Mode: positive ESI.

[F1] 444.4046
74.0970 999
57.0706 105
Tentative composition C26H54NO4+. Confidence 0.72. tR 6.5 min.
Assigned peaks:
m/z 74.0970 C4H12N+
m/z 57.0706 C4H9+
Candidates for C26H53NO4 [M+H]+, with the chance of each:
(1-hydroxy-3-octadecoxypropan-2-yl) N-butylcarbamate, CCCCCCCCCCCCCCCCCCOCC(CO)OC(=O)NCCCC: 11%
something else: 89%

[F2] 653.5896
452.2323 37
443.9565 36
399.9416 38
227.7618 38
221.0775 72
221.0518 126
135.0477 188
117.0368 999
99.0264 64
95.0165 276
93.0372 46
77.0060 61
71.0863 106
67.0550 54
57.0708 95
Formula candidates: C41H81O3S+ (score 0.34, explains 54%). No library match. tR 6.3 min.

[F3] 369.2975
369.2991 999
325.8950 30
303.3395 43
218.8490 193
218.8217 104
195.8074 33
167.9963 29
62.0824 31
Composition C20H42NaO4+; not identified further. This ion alone may not settle the call. tR 6.2 min.

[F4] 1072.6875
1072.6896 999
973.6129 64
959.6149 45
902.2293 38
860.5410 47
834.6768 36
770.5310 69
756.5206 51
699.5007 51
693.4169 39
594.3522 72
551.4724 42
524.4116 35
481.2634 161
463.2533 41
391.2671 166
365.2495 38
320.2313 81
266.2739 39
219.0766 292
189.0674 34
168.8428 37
Likely formula C54H95N7O13 ([M+Na]+, ion C54H95N7NaO13+). Likely class: Peptidomimetics. Confidence 1.00. tR 6.4 min.
Assigned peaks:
m/z 1072.6896 C54H95N7NaO13+ precursor
m/z 959.6149 C49H86N5NaO12+•
m/z 860.5410 C45H74N5O11+
m/z 391.2671 C16H35N6O5+
m/z 320.2313 C16H31N3NaO2+
m/z 219.0766 C11H11N2O3+
Candidates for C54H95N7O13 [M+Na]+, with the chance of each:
Surfactin D, CC(C)CCCCCCCCCCC1CC(=O)NC(CCC(=O)O)C(=O)NC(CC(C)C)C(=O)NC(CC(C)C)C(=O)NC(C(C)C)C(=O)NC(CC(=O)O)C(=O)NC(CC(C)C)C(=O)NC(CC(C)C)C(=O)O1: 10%
CCCC1NC(=O)C(CCC(=O)O)NC(=O)CC(CCCCCCCCCCCC(C)C)OC(=O)C(C(C)C)NC(=O)C(CC(C)C)NC(=O)C(CC(=O)O)NC(=O)C(CC(C)C)NC(=O)C(CC(C)C)NC1=O: 8%
CC(C)CCCCCCCCCCCC1CC(=O)NC(CCC(=O)O)C(=O)NC(CC(C)C)C(=O)NC(CC(C)C)C(=O)NC(C(C)C)C(=O)NC(CC(=O)O)C(=O)NC(CC(C)C)C(=O)NC(C(C)C)C(=O)O1 (in silico): 5%
CCC(C)CCCCCCCCCCC1CC(=O)NC(CCC(=O)O)C(=O)NC(CC(C)C)C(=O)NC(CC(C)C)C(=O)NC(C(C)C)C(=O)NC(CC(=O)O)C(=O)NC(CC(C)C)C(=O)NC(C(C)C)C(=O)O1 (in silico): 4%
CCCCCCCCCCCCCC1CC(=O)NC(CCC(=O)O)C(=O)NC(CC(C)C)C(=O)NC(CC(C)C)C(=O)NC(C(C)C)C(=O)NC(CC(=O)O)C(=O)NC(CC(C)C)C(=O)NC(CC(C)C)C(=O)O1 (in silico): 3%
something else: 70%

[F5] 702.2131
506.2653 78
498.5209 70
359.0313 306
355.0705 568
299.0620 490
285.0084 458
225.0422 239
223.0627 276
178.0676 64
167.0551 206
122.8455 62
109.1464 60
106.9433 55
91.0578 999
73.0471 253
Reads as siloxane background ion. Confidence 0.95. tR 6.6 min.

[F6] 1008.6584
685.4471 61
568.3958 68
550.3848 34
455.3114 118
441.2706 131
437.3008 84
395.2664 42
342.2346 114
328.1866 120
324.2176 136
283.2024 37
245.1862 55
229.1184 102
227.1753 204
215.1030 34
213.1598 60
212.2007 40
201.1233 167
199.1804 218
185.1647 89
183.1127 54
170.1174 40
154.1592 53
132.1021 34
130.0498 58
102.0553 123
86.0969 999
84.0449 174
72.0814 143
Likely formula C51H89N7O13 ([M+H]+, ion C51H90N7O13+). Likely class: Peptidomimetics. Confidence 0.99. tR 6.2 min.
Assigned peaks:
m/z 455.3114 C24H43N2O6+
m/z 437.3008 C24H41N2O5+
m/z 395.2664 C20H35N4O4+
m/z 342.2346 C12H32N5O6+
m/z 328.1866 C15H26N3O5+
m/z 245.1862 C12H25N2O3+
m/z 229.1184 C10H17N2O4+
m/z 227.1753 C12H23N2O2+
m/z 213.1598 C11H21N2O2+
m/z 201.1233 C9H17N2O3+
m/z 199.1804 C11H23N2O+
m/z 185.1647 C10H21N2O+
m/z 183.1127 C9H15N2O2+
m/z 154.1592 C10H20N+
m/z 130.0498 C5H8NO3+
m/z 102.0553 C4H8NO2+
m/z 86.0969 C5H12N+
m/z 84.0449 C4H6NO+
m/z 72.0814 C4H10N+
Candidates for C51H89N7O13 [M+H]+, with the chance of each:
Surfactin A, CC(C)CCCCCCCC1CC(=O)NC(CCC(=O)O)C(=O)NC(CC(C)C)C(=O)NC(CC(C)C)C(=O)NC(C(C)C)C(=O)NC(CC(=O)O)C(=O)NC(CC(C)C)C(=O)NC(CC(C)C)C(=O)O1: 30%
CCC(C)CCCCCCC1CC(=O)NC(CCC(=O)O)C(=O)NC(CC(C)C)C(=O)NC(CC(C)C)C(=O)NC(C(C)C)C(=O)NC(CC(=O)O)C(=O)NC(CC(C)C)C(=O)NC(C(C)CC)C(=O)O1: 16%
CCC(C)CCCCCCC1CC(=O)NC(CCC(=O)O)C(=O)NC(CC(C)C)C(=O)NC(CC(C)C)C(=O)NC(C(C)C)C(=O)NC(CC(=O)O)C(=O)NC(CC(C)C)C(=O)NC(CC(C)C)C(=O)O1: 16%
CCC(C)C1NC(=O)C(CC(C)C)NC(=O)C(CC(=O)O)NC(=O)C(C(C)C)NC(=O)C(CC(C)C)NC(=O)C(CC(C)C)NC(=O)C(CCC(=O)O)NC(=O)CC(CCCCCCCC(C)C)OC1=O: 13%
something else: 25%

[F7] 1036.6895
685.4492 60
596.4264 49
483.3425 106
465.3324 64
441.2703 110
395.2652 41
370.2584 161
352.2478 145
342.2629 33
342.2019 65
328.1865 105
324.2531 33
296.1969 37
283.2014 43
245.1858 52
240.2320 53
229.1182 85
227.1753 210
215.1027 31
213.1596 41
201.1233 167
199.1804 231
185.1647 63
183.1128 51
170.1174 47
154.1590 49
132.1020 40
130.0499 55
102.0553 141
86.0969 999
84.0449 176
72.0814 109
Likely formula C53H93N7O13 ([M+H]+, ion C53H94N7O13+). Likely class: Peptidomimetics. Confidence 1.00. tR 6.3 min.
Assigned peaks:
m/z 465.3324 C26H45N2O5+
m/z 328.1865 C15H26N3O5+
m/z 283.2014 C15H27N2O3+
m/z 245.1858 C12H25N2O3+
m/z 240.2320 C15H30NO+
m/z 229.1182 C10H17N2O4+
m/z 227.1753 C12H23N2O2+
m/z 213.1596 C11H21N2O2+
m/z 201.1233 C9H17N2O3+
m/z 199.1804 C11H23N2O+
m/z 185.1647 C10H21N2O+
m/z 183.1128 C9H15N2O2+
m/z 170.1174 C9H16NO2+
m/z 154.1590 C10H20N+
m/z 132.1020 C6H14NO2+
m/z 130.0499 C5H8NO3+
m/z 102.0553 C4H8NO2+
m/z 86.0969 C5H12N+
m/z 84.0449 C4H6NO+
m/z 72.0814 C4H10N+
Candidates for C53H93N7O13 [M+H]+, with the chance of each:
Surfactin C, CC(C)CCCCCCCCCC1CC(O)=NC(CCC(=O)O)C(O)=NC(CC(C)C)C(O)=NC(CC(C)C)C(O)=NC(C(C)C)C(O)=NC(CC(=O)O)C(O)=NC(CC(C)C)C(O)=NC(CC(C)C)C(=O)O1: 30%
CCCCCCCCCCCCC1CC(=O)NC(CCC(=O)O)C(=O)NC(CC(C)C)C(=O)NC(CC(C)C)C(=O)NC(C(C)C)C(=O)NC(CC(=O)O)C(=O)NC(CC(C)C)C(=O)NC(CC(C)C)C(=O)O1: 15%
CC(C)CCCCCCCCCCC1OC(=O)C(CC(C)C)NC(=O)C(CC(C)C)NC(=O)C(CC(=O)O)NC(=O)C(C(C)C)NC(=O)C(CC(C)C)NC(=O)C(CC(C)C)NC(=O)C(CCC(=O)O)NC1=O: 7%
CCC(C)CCCCCCCCC1CC(O)=NC(CCC(=O)O)C(O)=NC(CC(C)C)C(O)=NC(CC(C)C)C(O)=NC(C(C)C)C(O)=NC(CC(=O)O)C(O)=NC(CC(C)C)C(O)=NC(CC(C)C)C(=O)O1: 6%
CCC(C)CCCCCCCCC1CC(=O)NC(CCC(=O)O)C(=O)NC(CC(C)C)C(=O)NC(CC(C)C)C(=O)NC(C(C)C)C(=O)NC(CC(=O)O)C(=O)NC(CC(C)C)C(=O)NC(C(C)CC)C(=O)O1: 5%
something else: 37%

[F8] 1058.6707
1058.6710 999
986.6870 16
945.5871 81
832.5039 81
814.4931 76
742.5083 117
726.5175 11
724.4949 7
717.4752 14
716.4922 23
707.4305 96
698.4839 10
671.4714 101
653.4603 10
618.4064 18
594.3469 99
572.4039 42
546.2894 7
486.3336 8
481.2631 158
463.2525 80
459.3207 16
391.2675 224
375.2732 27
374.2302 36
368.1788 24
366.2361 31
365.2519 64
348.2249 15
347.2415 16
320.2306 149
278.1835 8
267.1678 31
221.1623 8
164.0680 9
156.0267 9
Likely formula C53H93N7O13 ([M+Na]+, ion C53H93N7NaO13+). Likely class: Peptidomimetics. Confidence 0.99. tR 6.2 min.
Assigned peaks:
m/z 1058.6710 C53H93N7NaO13+ precursor
m/z 986.6870 C51H93N7NaO10+ (C2O3 lost)
m/z 945.5871 C47H82N6NaO12+ (C6H11NO lost)
m/z 348.2249 C14H30N5O5+
m/z 267.1678 C12H24N2NaO3+
Candidates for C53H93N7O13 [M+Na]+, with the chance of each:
Surfactin C, CC(C)CCCCCCCCCC1CC(O)=NC(CCC(=O)O)C(O)=NC(CC(C)C)C(O)=NC(CC(C)C)C(O)=NC(C(C)C)C(O)=NC(CC(=O)O)C(O)=NC(CC(C)C)C(O)=NC(CC(C)C)C(=O)O1: 30%
CC(C)CCCCCCCCCCC1OC(=O)C(CC(C)C)NC(=O)C(CC(C)C)NC(=O)C(CC(=O)O)NC(=O)C(C(C)C)NC(=O)C(CC(C)C)NC(=O)C(CC(C)C)NC(=O)C(CCC(=O)O)NC1=O: 10%
CCCCCCCCCCCCC1CC(=O)NC(CCC(=O)O)C(=O)NC(CC(C)C)C(=O)NC(CC(C)C)C(=O)NC(C(C)C)C(=O)NC(CC(=O)O)C(=O)NC(CC(C)C)C(=O)NC(CC(C)C)C(=O)O1: 10%
CCC(C)CCCCCCCCC1CC(O)=NC(CCC(=O)O)C(O)=NC(CC(C)C)C(O)=NC(CC(C)C)C(O)=NC(C(C)C)C(O)=NC(CC(=O)O)C(O)=NC(CC(C)C)C(O)=NC(CC(C)C)C(=O)O1: 6%
CCC(C)CCCCCCCCC1CC(=O)NC(CCC(=O)O)C(=O)NC(CC(C)C)C(=O)NC(CC(C)C)C(=O)NC(C(C)C)C(=O)NC(CC(=O)O)C(=O)NC(CC(C)C)C(=O)NC(C(C)CC)C(=O)O1: 6%
something else: 38%

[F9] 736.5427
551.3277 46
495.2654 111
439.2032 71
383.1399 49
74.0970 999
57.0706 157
Tentative composition C51H71NNaO+. This scan alone may not settle the call. Confidence 0.85. tR 6.5 min.
Assigned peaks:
m/z 551.3277 C39H44NaO+ (C12H27N lost)
m/z 495.2654 C35H36NaO+
m/z 439.2032 C31H28NaO+
m/z 383.1399 C27H20NaO+
m/z 74.0970 C4H12N+
m/z 57.0706 C4H9+

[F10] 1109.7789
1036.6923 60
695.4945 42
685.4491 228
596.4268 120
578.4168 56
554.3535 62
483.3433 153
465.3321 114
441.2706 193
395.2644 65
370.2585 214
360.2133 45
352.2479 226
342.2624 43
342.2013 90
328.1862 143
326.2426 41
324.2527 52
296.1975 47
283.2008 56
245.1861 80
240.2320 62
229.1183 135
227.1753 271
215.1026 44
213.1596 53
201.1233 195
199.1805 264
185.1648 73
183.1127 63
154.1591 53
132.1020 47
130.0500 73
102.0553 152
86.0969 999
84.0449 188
Likely formula C57H101N7O13 ([M+NH4]+, ion C57H105N8O13+). Likely class: Peptidomimetics. Confidence 0.89. tR 6.3 min.
Assigned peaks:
m/z 1036.6923 C53H94N7O13+ (C4H11N lost)
m/z 395.2644 C19H39O8+
m/z 370.2585 C20H36NO5+
m/z 360.2133 C16H30N3O6+
m/z 352.2479 C20H34NO4+
m/z 342.2624 C15H32N7O2+
m/z 296.1975 C15H26N3O3+
m/z 245.1861 C12H25N2O3+
m/z 240.2320 C15H30NO+
m/z 229.1183 C10H17N2O4+
m/z 227.1753 C12H23N2O2+
m/z 215.1026 C9H15N2O4+
m/z 213.1596 C11H21N2O2+
m/z 201.1233 C9H17N2O3+
m/z 199.1805 C11H23N2O+
m/z 185.1648 C10H21N2O+
m/z 183.1127 C9H15N2O2+
m/z 154.1591 C10H20N+
m/z 132.1020 C6H14NO2+
m/z 130.0500 C5H8NO3+
m/z 102.0553 C4H8NO2+
m/z 86.0969 C5H12N+
m/z 84.0449 C4H6NO+

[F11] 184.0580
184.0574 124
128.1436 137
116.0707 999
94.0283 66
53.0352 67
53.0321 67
Tentative composition C6H11NNaO4+. Confidence 0.51. tR 7.4 min.
Assigned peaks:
m/z 184.0574 C6H11NNaO4+ precursor
m/z 116.0707 C5H10NO2+ (CHNaO2 lost)
m/z 94.0283 C5H4NO+ (CH7NaO3 lost)
Candidates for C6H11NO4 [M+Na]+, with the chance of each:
Glutamic acid gamma methyl ester, COC(=O)CCC(N)C(=O)O: 41%
something else: 59%

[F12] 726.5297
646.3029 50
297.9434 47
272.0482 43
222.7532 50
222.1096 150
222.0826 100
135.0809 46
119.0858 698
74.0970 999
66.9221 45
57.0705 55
Formula candidates: C44H72NO7+ (score 0.65, explains 71%). The first would be C44H71NO7 as [M+H]+. Assuming C44H72NO7+: assigned ions: 135.0809 C9H11O+, 119.0858 C9H11+, 74.0970 C4H12N+, 57.0705 C4H9+. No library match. tR 6.8 min.

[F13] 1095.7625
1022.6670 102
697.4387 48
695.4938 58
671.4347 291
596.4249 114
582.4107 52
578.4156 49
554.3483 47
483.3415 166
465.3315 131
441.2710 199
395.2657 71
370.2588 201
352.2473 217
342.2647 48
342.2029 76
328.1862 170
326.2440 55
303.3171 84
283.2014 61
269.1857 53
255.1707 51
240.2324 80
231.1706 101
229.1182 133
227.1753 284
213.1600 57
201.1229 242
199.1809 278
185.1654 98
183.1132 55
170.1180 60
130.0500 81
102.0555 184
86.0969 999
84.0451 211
Tentative composition C56H103N8O13+. Confidence 0.53. tR 6.3 min.
Assigned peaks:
m/z 697.4387 C35H61N4O10+
m/z 483.3415 C22H43N8O4+
m/z 370.2588 C20H36NO5+
m/z 342.2029 C16H28N3O5+
m/z 326.2440 C17H32N3O3+
m/z 283.2014 C15H27N2O3+
m/z 269.1857 C14H25N2O3+
m/z 255.1707 C13H23N2O3+
m/z 240.2324 C15H30NO+
m/z 231.1706 C11H23N2O3+
m/z 229.1182 C10H17N2O4+
m/z 227.1753 C12H23N2O2+
m/z 213.1600 C11H21N2O2+
m/z 201.1229 C9H17N2O3+
m/z 199.1809 C11H23N2O+
m/z 185.1654 C10H21N2O+
m/z 183.1132 C9H15N2O2+
m/z 170.1180 C9H16NO2+
m/z 130.0500 C5H8NO3+
m/z 102.0555 C4H8NO2+
m/z 86.0969 C5H12N+
m/z 84.0451 C4H6NO+

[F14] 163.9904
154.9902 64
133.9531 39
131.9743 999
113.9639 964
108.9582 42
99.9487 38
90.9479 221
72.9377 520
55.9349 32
Reads as inorganic or metal-containing ion. Confidence 0.80. tR 6.3 min.

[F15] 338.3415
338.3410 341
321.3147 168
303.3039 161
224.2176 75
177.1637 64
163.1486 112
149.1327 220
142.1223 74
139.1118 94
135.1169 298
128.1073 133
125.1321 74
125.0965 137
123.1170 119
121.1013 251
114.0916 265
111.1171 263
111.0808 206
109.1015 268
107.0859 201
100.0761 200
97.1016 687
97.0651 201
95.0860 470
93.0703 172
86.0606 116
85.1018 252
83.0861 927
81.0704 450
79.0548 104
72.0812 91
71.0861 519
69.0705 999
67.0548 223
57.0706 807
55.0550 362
Likely formula C22H43NO ([M+H]+, ion C22H44NO+). Likely class: Fatty Acyls. Confidence 0.93. tR 6.5 min.
Assigned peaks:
m/z 338.3410 C22H44NO+ precursor
m/z 321.3147 C22H41O+ (NH3 lost)
m/z 177.1637 C13H21+ (C9H23NO lost)
m/z 163.1486 C12H19+ (C10H25NO lost)
m/z 149.1327 C11H17+ (C11H27NO lost)
m/z 142.1223 C8H16NO+ (C14H28 lost)
m/z 139.1118 C9H15O+ (C13H29N lost)
m/z 135.1169 C10H15+
m/z 128.1073 C7H14NO+
m/z 125.1321 C9H17+
m/z 125.0965 C8H13O+
m/z 123.1170 C9H15+
m/z 121.1013 C9H13+
m/z 114.0916 C6H12NO+
m/z 111.1171 C8H15+
m/z 111.0808 C7H11O+
m/z 109.1015 C8H13+
m/z 107.0859 C8H11+
m/z 100.0761 C5H10NO+
m/z 97.1016 C7H13+
m/z 97.0651 C6H9O+
m/z 95.0860 C7H11+
m/z 93.0703 C7H9+
m/z 86.0606 C4H8NO+
m/z 85.1018 C6H13+
m/z 83.0861 C6H11+
m/z 81.0704 C6H9+
m/z 79.0548 C6H7+
m/z 72.0812 C4H10N+
m/z 71.0861 C5H11+
m/z 69.0705 C5H9+
m/z 67.0548 C5H7+
m/z 57.0706 C4H9+
m/z 55.0550 C4H7+

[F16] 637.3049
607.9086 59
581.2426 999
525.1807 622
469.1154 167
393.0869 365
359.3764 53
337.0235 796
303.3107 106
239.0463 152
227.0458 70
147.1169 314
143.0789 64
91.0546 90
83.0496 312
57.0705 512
Tentatively CC(C)(C)c1ccc(OP2(=O)OCC3(CO2)COP(=O)(Oc2ccc(C(C)(C)C)cc2C(C)(C)C)OC3)c(C(C)(C)C)c1 (C33H50O8P2, [M+H]+). Likely class: Organic phosphoric acids and derivatives. Confidence 0.65. tR 6.2 min.
Assigned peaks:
m/z 581.2426 C29H43O8P2+ (C4H8 lost)
m/z 525.1807 C25H35O8P2+ (C8H16 lost)
m/z 393.0869 C15H23O8P2+
m/z 337.0235 C11H15O8P2+
m/z 239.0463 C11H12O4P+
m/z 147.1169 C11H15+
m/z 91.0546 C7H7+
m/z 83.0496 C5H7O+
m/z 57.0705 C4H9+
Candidates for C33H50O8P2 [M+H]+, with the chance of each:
CC(C)(C)c1ccc(OP2(=O)OCC3(CO2)COP(=O)(Oc2ccc(C(C)(C)C)cc2C(C)(C)C)OC3)c(C(C)(C)C)c1: 65%
something else: 35%

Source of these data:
Organisms in the study include: Botrytis cinerea, Bacillus subtilis
Instrument: Q Exactive HF
Method: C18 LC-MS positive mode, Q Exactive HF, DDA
Data set: Botrytis-Bacillus - Interaction
